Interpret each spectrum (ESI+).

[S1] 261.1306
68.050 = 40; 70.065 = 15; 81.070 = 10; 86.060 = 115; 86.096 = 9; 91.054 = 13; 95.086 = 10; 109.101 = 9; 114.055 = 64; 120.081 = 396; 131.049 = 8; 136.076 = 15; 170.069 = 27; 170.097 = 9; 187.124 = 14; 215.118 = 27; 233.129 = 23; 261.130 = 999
Low-mass fragments fit 120.081 C8H10N+, 114.055 C5H8NO2+, 86.060 C4H8NO+. Commonly read as 120.081 (phenylalanine immonium), though other structures fit. Observed at 3.8 min.

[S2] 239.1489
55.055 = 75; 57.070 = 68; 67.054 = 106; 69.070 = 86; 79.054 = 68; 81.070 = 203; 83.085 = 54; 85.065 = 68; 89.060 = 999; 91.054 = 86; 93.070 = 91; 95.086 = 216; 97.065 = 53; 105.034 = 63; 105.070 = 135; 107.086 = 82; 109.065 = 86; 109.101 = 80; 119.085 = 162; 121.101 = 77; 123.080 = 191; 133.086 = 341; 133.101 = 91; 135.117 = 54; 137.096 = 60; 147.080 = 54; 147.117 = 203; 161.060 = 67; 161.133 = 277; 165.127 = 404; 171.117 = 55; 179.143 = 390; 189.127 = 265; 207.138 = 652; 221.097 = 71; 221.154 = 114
Assigned ions: 133.086 C6H13O3+, 95.086 C7H11+, 89.060 C4H9O2+, 81.070 C6H9+. Tentatively pentaethylene glycol, OCCOCCOCCOCCOCCO or a related isomer (C10H22O6, [M+H]+). Observed at 3.8 min.
Chance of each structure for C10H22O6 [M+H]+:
  pentaethylene glycol, OCCOCCOCCOCCOCCO, p=0.47
  OCCOCC(COCCO)COCCO, p=0.03
  none of these, p=0.50

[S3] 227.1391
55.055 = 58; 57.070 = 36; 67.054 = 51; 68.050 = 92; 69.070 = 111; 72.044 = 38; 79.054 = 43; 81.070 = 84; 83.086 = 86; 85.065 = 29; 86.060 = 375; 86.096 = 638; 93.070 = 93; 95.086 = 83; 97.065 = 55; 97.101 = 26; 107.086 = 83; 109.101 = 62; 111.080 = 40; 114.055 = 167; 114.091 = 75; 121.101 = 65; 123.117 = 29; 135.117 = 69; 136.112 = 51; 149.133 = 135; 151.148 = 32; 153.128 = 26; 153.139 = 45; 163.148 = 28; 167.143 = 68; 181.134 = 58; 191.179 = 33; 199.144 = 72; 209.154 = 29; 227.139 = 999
Precursor loses CO to 199.144. Tentatively cyclo(L-Leu-L-4-Hyp), CC(C)CC1NC(=O)C2CC(O)CN2C1=O or a related isomer (C11H18N2O3, [M+H]+). Likely class: Carboxylic acids and derivatives. Observed at 3.8 min.
Chance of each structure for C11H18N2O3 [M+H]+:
  cyclo(L-Leu-L-4-Hyp), CC(C)CC1NC(=O)C2CC(O)CN2C1=O, p=0.10
  CC(C)CC1NC(=O)C2C(O)CCN2C1=O, p=0.06
  CCC(C)C1NC(=O)C2CC(O)CN2C1=O, p=0.05
  CCC(C)C1NC(=O)C2C(O)CCN2C1=O, p=0.05
  none of these, p=0.74

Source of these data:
Source given for the study: community of bacterial strains
Mass spectrometer: Q Exactive Plus
Sample metadata: extract: ethyl acetate; setting: sponge inner cup; material: bacterial culture ethyl acetate extract; medium: marine broth; method: Q Exactive Plus, C18, positive mode
Dataset: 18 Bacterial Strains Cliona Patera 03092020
